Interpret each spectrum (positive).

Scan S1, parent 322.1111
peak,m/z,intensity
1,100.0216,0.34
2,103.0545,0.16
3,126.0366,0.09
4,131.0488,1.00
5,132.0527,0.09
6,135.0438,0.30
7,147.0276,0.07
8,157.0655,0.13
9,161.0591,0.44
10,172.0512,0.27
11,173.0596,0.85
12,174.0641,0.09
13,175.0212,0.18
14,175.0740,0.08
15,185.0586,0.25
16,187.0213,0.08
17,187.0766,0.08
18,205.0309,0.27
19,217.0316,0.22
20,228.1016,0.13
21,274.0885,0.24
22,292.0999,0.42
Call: Precursor loses CH2O to 292.0999. Likely formula C16H19NO4S ([M+H]+, ion C16H20NO4S+). Estimated probability 0.89. RT = 281 s

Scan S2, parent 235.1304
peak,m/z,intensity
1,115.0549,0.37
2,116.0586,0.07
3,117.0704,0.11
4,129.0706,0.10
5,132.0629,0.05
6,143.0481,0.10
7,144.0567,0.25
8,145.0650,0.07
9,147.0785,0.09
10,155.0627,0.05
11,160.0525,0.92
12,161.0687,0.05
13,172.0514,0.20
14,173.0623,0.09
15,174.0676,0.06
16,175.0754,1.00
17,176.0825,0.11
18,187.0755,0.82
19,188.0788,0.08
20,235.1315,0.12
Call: Best ion formula, uncertain: C14H19O3+. Estimated probability 0.65. RT = 279 s

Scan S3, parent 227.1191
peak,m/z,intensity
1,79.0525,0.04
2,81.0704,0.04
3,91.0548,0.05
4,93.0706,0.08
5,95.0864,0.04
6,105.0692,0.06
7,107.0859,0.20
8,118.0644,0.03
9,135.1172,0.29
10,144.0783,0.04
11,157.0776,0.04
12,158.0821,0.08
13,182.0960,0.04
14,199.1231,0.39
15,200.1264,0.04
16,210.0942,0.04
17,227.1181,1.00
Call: Precursor loses CO to 199.1231. Fragments with one fitting formula: 135.1172 C10H15+, 107.0859 C8H11+. RT = 303 s

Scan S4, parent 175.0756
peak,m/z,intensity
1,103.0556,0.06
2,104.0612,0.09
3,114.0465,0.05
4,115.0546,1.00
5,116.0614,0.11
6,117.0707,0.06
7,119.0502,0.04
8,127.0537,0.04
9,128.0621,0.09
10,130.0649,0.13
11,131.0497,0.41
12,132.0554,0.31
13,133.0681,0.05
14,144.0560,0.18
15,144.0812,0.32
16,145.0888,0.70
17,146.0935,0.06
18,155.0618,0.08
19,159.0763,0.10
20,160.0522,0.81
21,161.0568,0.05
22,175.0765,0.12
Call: Precursor loses C2H4O2 to 115.0546. Ion formula C11H11O2+; adduct and structure open. This scan alone may not settle the call. Estimated probability 0.95. RT = 281 s.
Ranked candidates: Dehydrozingerone, COc1cc(C=CC(C)=O)ccc1O as [M+H-H2O]+: 0.22 | 8-Methoxynaphthalene-1-ol, COc1cccc2cccc(O)c12 as [M+H]+: 0.05 | other: 0.73

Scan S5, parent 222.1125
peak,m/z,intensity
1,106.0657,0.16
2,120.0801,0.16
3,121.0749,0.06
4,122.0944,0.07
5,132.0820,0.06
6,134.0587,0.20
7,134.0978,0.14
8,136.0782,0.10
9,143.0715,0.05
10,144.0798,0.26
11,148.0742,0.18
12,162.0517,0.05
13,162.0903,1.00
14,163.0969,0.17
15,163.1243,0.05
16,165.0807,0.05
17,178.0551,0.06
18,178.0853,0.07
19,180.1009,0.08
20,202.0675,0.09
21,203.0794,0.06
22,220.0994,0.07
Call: Precursor loses C2H4O2 to 162.0903. Best ion formula, uncertain: C12H16NO3+. This ion alone may not settle the call. RT = 277 s

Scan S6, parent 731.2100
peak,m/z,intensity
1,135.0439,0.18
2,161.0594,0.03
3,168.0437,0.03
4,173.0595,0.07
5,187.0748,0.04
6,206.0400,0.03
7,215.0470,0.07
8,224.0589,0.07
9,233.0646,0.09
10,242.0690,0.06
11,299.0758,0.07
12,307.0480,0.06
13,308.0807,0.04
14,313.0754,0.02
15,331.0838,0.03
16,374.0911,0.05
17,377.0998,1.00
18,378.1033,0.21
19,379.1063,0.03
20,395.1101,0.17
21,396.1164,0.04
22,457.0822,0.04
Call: Best ion formula, uncertain: C40H36NaO12+. Estimated probability 0.88. RT = 378 s

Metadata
Source given for the study: food metagenome
Acquired on: maXis
Sample metadata: setting: solid material, frozen; method: C18 reverse phase UHPLC, ESI positive, Bruker maXis impact HD; extract: ethanol-water (19:1); material: Sesame_oil; food category: food_source_plant
Study: GFOP - Food - Beverage - Data set 1
Keywords: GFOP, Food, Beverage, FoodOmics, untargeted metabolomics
